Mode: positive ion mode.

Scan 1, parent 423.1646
{"x": [423.1648,405.1928,285.1134,253.1211,345.1323,391.1418,267.1011,267.1374,171.1169,257.1173,327.1237,211.1117,285.1490,187.1120,317.1378,387.1796,271.1333,299.1288], "RelativeIntensity": [1000,166,165,162,157,149,145,140,133,131,130,130,128,125,124,123,123,118], "annotation": ["C21H27O9+ precursor","","","","","","","C18H19O2+ loss of C3H8O7","C13H15+","C16H17O3+ loss of C5H10O6","C19H19O5+ loss of C2H8O4","C15H15O+","C18H21O3+ loss of C3H6O6","C13H15O+","C18H21O5+ loss of C3H6O4","","C17H19O3+ loss of C4H8O6","C18H19O4+ loss of C3H8O5"]}
Likely formula C21H26O9 ([M+H]+, ion C21H27O9+). Confidence 0.77. tR 386 s.

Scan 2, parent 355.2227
{"x": [196.1332,323.1965,114.0549,213.1599,355.2231,295.2012,126.0552,86.0601,259.1331,98.0602,83.0857,189.0907,305.1035,291.1593,217.0865,277.1446,231.1013,217.1219], "RelativeIntensity": [1000,667,624,199,161,140,107,93,62,57,56,55,53,50,49,48,46,45], "annotation": ["C11H18NO2+ loss of C7H13NO3","C17H27N2O4+ loss of CH4O","C5H8NO2+","C11H21N2O2+ loss of C7H10O3","C18H31N2O5+ precursor","C16H27N2O3+ loss of C2H4O2","C6H8NO2+","C4H8NO+","C16H19O3+ loss of C2H12N2O2","C5H8NO+","C6H11+","C12H13O2+ loss of C6H18N2O3","","C17H23O4+ loss of CH8N2O","","C16H21O4+ loss of C2H10N2O","",""]}
Likely formula C18H30N2O5 ([M+H]+, ion C18H31N2O5+). This scan alone may not settle the call. Confidence 0.77. tR 388 s.

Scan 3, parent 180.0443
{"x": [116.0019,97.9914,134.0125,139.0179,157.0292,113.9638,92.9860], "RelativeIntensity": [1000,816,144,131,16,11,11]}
Likely calcium adduct ion: CaC6H10N3O+. Confidence 0.90. tR 392 s.

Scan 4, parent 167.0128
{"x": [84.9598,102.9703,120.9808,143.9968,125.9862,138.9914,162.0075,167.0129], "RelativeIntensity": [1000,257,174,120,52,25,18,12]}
Reads as inorganic or metal-containing ion. Confidence 0.80. tR 397 s.

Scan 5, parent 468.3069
{"x": [196.1333,468.3088,114.0549,323.1963,114.0914,256.1546,224.1286,96.0808,129.0912,206.1178,433.1848,213.1596,86.0602,419.1724,405.1909,126.0551,373.1666,295.2025], "RelativeIntensity": [1000,893,703,630,545,434,420,390,302,301,174,142,122,106,103,102,101,95], "annotation": ["C11H18NO2+","C24H42N3O6+ precursor","C5H8NO2+","C17H27N2O4+ loss of C7H15NO2","C6H12NO+","C13H22NO4+","C12H18NO3+","C6H10N+","C7H13O2+","C12H16NO2+","","C11H21N2O2+","C4H8NO+","","","C6H8NO2+","","C16H27N2O3+ loss of C8H15NO3"]}
Best ion formula, uncertain: C24H42N3O6+. This scan alone may not settle the call. Confidence 0.77. tR 404 s.
Candidates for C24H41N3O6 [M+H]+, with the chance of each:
0.10 COC(=O)CCCCCNC(=O)CCCCCNC(=O)CCCCCN1C(=O)CC(C)C1=O (in silico)
0.90 not listed

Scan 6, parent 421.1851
{"x": [343.1543,403.1764,357.1716,361.1646,157.1014,241.0859,311.1638,255.1382,375.1819,325.1432,385.1620,223.1117,297.1462,269.1538,301.1433,225.1278,283.1337,315.1585], "RelativeIntensity": [1000,950,618,584,552,550,546,538,536,522,521,501,491,483,465,458,447,422], "annotation": ["C20H23O5+ loss of C2H6O3","C22H27O7+ loss of H2O","","C20H25O6+ loss of C2H4O2","C12H13+","C15H13O3+ loss of C7H16O5","C20H23O3+ loss of C2H6O5","C17H19O2+ loss of C5H10O6","","C20H21O4+ loss of C2H8O4","","C16H15O+ loss of C6H14O7","","C18H21O2+ loss of C4H8O6","C18H21O4+ loss of C4H8O4","C16H17O+ loss of C6H12O7","C18H19O3+ loss of C4H10O5","C19H23O4+ loss of C3H6O4"]}
Likely formula C22H28O8 ([M+H]+, ion C22H29O8+). Confidence 0.84. tR 406 s.
Candidates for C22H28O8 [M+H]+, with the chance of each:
0.05 Carpalasionin, C=C1C(=O)C23CC1CC(O)C2C12COC(O)C1C(C)(COC(C)=O)CCC2OC3=O
0.05 CC(=O)OC1C(=O)OC2CC3C(C)=CC(=O)C(O)C3(C)C3C4OCC23C1C(C)C4O (in silico)
0.90 not listed

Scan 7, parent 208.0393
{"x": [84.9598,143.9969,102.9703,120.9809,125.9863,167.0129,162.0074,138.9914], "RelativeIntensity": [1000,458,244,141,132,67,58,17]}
Likely calcium adduct ion: CaC7H10N3O2+. Confidence 0.80. tR 412 s.

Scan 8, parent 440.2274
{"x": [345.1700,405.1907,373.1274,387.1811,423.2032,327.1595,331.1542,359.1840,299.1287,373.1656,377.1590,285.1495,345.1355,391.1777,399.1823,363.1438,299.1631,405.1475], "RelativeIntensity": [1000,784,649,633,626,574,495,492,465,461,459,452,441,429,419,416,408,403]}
Ion formula C22H34NO8+; adduct and structure open. tR 421 s.

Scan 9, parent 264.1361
{"x": [232.1102,204.1152,122.0731,111.0441,264.1374,129.0545,105.0465,115.0756,85.0650,186.1054,143.0701,214.0994,161.0808,83.0492,184.1331,88.1120], "RelativeIntensity": [1000,812,180,72,70,49,45,38,30,28,21,20,20,17,14,10], "annotation": ["C11H19ClNO2+ loss of CH4O","C10H19ClNO+ loss of C2H4O2","C5H13ClN+ loss of C7H10O3","C6H7O2+ loss of C6H16ClNO","C12H23ClNO3+ precursor","C6H9O3+ loss of C6H14ClN","C5H10Cl+ loss of C7H13NO3","","","","","","","","",""]}
Best ion formula, uncertain: C12H23ClNO3+. Confidence 0.60. tR 424 s.

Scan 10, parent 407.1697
{"x": [407.1686,389.1976,269.1169,343.1525,301.1452,389.1566,375.1439,311.1296,255.1371,315.1232,283.1320,199.1120,297.1496,329.1394,311.1650,343.1904,297.1139,347.1497], "RelativeIntensity": [1000,191,174,159,147,145,140,137,136,136,134,129,129,125,122,121,118,117], "annotation": ["C21H27O8+ precursor","","C17H17O3+ loss of C4H10O5","","","","C20H23O7+ loss of CH4O","","","C18H19O5+ loss of C3H8O3","","C14H15O+","C19H21O3+ loss of C2H6O5","C19H21O5+ loss of C2H6O3","C20H23O3+ loss of CH4O5","","","C19H23O6+ loss of C2H4O2"]}
Likely formula C21H26O8 ([M+H]+, ion C21H27O8+). Confidence 0.84. tR 425 s.
Candidates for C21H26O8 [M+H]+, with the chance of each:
0.26 Ailantinol A, COC(=O)C(C)C1CC(=O)OC2CC3C(C)=CC(=O)C(O)C3(C)C3C(=O)OCC213
0.04 COC(=O)CC1C(C)C(=O)OC2CC3C(C)=CC(=O)C(O)C3(C)C3C(=O)OCC213
0.03 C=C1C(O)C2(O)OCC34C(CC5C(C)=CC(=O)C(O)C5(C)C23)OC(=O)C(OC)C14
0.67 not listed

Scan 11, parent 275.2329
{"x": [198.1490,170.1541,230.1753,88.1122,111.0440,85.0649,161.0809,143.0706,115.0753,152.1437,129.0546], "RelativeIntensity": [1000,384,316,97,27,20,15,14,12,11,11], "annotation": ["C11H20NO2+ loss of C3H11NO","C10H20NO+ loss of C4H11NO2","C12H24NO3+ loss of C2H7N","C5H14N+ loss of C9H17NO3","","","","","","",""]}
Best ion formula, uncertain: C14H31N2O3+. Confidence 0.82. tR 429 s.
Candidates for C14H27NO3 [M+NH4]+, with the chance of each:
0.42 7-(heptylamino)-7-oxoheptanoic acid, CCCCCCCNC(=O)CCCCCC(=O)O
0.07 8-(hexylamino)-8-oxooctanoic acid, CCCCCCNC(=O)CCCCCCC(=O)O
0.51 not listed

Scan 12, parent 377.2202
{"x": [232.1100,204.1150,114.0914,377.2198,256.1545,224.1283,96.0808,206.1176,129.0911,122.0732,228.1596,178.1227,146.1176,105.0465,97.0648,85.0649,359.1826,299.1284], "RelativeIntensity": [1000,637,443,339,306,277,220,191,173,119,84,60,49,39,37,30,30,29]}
By mass alone: 129.0911 C7H13O2+, 114.0914 C6H12NO+, 96.0808 C6H10N+. Formula: undetermined. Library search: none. tR 436 s.

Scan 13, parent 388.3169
{"x": [198.1489,343.2593,170.1540,256.1544,114.0914,224.1283,129.0910,206.1176,96.0808,88.1121,228.1597,146.1176,180.1382,178.1225,85.0649,325.2492,197.1646,152.1433], "RelativeIntensity": [1000,870,437,318,315,252,162,144,138,75,58,42,42,35,31,26,20,13], "annotation": ["C11H20NO2+ loss of C9H22N2O2","C18H35N2O4+ loss of C2H7N","C10H20NO+","","C6H12NO+","","C7H13O2+","C12H16NO2+ loss of C8H26N2O2","C6H10N+","C5H14N+","C12H22NO3+ loss of C8H20N2O","C7H16NO2+","C11H18NO+","","","","",""]}
Best ion formula, uncertain: C20H42N3O4+. Confidence 0.55. tR 438 s.

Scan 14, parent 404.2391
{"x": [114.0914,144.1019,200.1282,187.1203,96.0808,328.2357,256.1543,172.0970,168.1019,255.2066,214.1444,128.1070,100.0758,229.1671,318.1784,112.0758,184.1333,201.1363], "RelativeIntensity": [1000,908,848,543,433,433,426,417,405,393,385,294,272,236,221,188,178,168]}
By mass alone: 172.0970 C8H14NO3+, 144.1019 C7H14NO2+, 128.1070 C7H14NO+, 114.0914 C6H12NO+, 112.0758 C6H10NO+, 100.0758 C5H10NO+, 96.0808 C6H10N+. Formula candidates: C18H34N3O7+ (score 0.46, explains 100%). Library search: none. tR 439 s.

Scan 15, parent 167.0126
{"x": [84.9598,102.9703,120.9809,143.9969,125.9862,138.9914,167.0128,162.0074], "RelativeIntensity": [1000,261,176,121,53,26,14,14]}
Reads as inorganic or metal-containing ion. Confidence 0.80. tR 440 s.

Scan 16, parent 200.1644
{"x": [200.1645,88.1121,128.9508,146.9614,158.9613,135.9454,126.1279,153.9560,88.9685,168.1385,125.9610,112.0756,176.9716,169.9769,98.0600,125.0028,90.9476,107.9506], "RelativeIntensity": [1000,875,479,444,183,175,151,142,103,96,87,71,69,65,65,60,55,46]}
Ion formula C11H22NO2+; adduct and structure open. This scan alone may not settle the call. tR 440 s.

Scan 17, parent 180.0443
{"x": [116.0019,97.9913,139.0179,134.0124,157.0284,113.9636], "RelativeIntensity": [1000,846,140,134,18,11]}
Likely calcium adduct ion: CaC6H10N3O+. Confidence 0.90. tR 441 s.

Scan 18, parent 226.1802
{"x": [226.1803,180.1748,162.0075,84.9599,163.1482,81.0701,95.0855,121.1011,83.0857,107.0855,143.9966,97.1012,161.9699,208.1701,93.0698,181.1586,102.9704,198.1853], "RelativeIntensity": [1000,738,514,371,361,284,224,213,208,205,152,134,108,99,99,90,89,89], "annotation": ["C13H24NO2+ precursor","C12H22N+ loss of CH2O2","","","C12H19+ loss of CH5NO2","C6H9+ loss of C7H15NO2","C7H11+ loss of C6H13NO2","C9H13+ loss of C4H11NO2","C6H11+ loss of C7H13NO2","C8H11+ loss of C5H13NO2","","C7H13+ loss of C6H11NO2","","C13H22NO+ loss of H2O","C7H9+ loss of C6H15NO2","C12H21O+ loss of CH3NO","","C12H24NO+ loss of CO"]}
Best ion formula, uncertain: C13H24NO2+. Confidence 0.80. tR 444 s.

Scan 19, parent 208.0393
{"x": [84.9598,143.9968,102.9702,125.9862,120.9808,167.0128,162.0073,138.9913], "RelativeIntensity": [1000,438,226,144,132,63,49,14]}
Likely calcium adduct ion: CaC7H10N3O2+. Confidence 0.80. tR 447 s.

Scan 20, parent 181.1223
{"x": [181.1223,135.1168,163.1117,107.0856,121.1012,123.0805,95.0856,145.1011,116.0018,140.0682,93.0700,97.9913,139.0754,116.9725,81.0700,139.9882,121.0645,117.0055], "RelativeIntensity": [1000,187,133,86,71,51,45,40,38,37,36,34,31,23,22,17,16,16], "annotation": ["C11H17O2+ precursor","C10H15+ loss of CH2O2","C11H15O+ loss of H2O","C8H11+ loss of C3H6O2","C9H13+ loss of C2H4O2","C8H11O+ loss of C3H6O","C7H11+ loss of C4H6O2","C11H13+ loss of 2 H2O","","","C7H9+ loss of C4H8O2","","C8H11O2+ loss of C3H6","","C6H9+ loss of C5H8O2","","C8H9O+ loss of C3H8O",""]}
Likely Dihydroactinidiolide, CC1(C)CCCC2(C)OC(=O)C=C12 (C11H16O2, [M+H]+). Class: Benzofurans. Confidence 0.82. tR 471 s.
Candidates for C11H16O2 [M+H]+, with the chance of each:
0.82 Dihydroactinidiolide, CC1(C)CCCC2(C)OC(=O)C=C12
0.18 not listed

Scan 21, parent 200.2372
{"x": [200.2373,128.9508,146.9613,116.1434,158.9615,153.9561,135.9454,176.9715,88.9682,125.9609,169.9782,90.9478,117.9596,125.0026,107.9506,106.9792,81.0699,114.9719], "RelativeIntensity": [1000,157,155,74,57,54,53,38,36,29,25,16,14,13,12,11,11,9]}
Best ion formula, uncertain: C13H30N+. The call may need more than this one scan. tR 472 s.

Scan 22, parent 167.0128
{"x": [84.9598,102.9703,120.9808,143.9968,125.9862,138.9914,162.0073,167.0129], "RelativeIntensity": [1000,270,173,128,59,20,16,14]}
Reads as inorganic or metal-containing ion. Confidence 0.80. tR 481 s.

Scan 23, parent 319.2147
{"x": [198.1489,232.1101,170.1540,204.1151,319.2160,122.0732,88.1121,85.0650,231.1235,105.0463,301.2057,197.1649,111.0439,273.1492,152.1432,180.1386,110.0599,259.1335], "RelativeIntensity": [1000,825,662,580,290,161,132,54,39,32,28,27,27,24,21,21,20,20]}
By mass alone: 170.1540 C10H20NO+, 88.1121 C5H14N+, 85.0650 C5H9O+. Formula candidates: C16H32ClN2O2+ (score 0.11, explains 90%). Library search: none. tR 485 s.

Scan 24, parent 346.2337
{"x": [142.1227,114.0914,198.1489,270.2303,128.1070,156.1384,100.0757,171.1617,260.1731,199.1804,228.1832,241.1909,170.1539,129.1147,269.2224,87.0679,158.1177,172.1696], "RelativeIntensity": [1000,595,497,403,375,320,319,214,199,169,154,150,146,117,112,99,99,98], "annotation": ["C8H16NO+","C6H12NO+","C11H20NO2+ loss of C5H12N2O3","","C7H14NO+","C9H18NO+ loss of C7H14N2O4","C5H10NO+","","","C11H23N2O+ loss of C5H9NO4","","C13H25N2O2+ loss of C3H7NO3","C10H20NO+ loss of C6H12N2O4","","C15H29N2O2+ loss of CH3NO3","","C8H16NO2+ loss of C8H16N2O3","C10H22NO+ loss of C6H10N2O4"]}
Likely formula C16H31N3O5 ([M+H]+, ion C16H32N3O5+). Confidence 0.88. tR 488 s.

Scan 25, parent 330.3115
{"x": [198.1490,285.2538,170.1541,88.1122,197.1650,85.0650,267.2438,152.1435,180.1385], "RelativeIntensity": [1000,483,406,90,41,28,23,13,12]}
Losses from the precursor: C2H7N to 285.2538. By mass alone: 170.1541 C10H20NO+, 88.1122 C5H14N+. Formula candidates: C18H40N3O2+ (score 0.25, explains 64%). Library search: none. tR 489 s.

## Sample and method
Source given for the study: environmental samples
MS platform: Q Exactive
Run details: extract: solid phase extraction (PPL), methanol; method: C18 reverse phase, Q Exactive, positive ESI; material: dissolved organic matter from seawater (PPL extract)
Data set: Lab ETNP 2017 and 2018
Tags: DOM, marine metabolomes
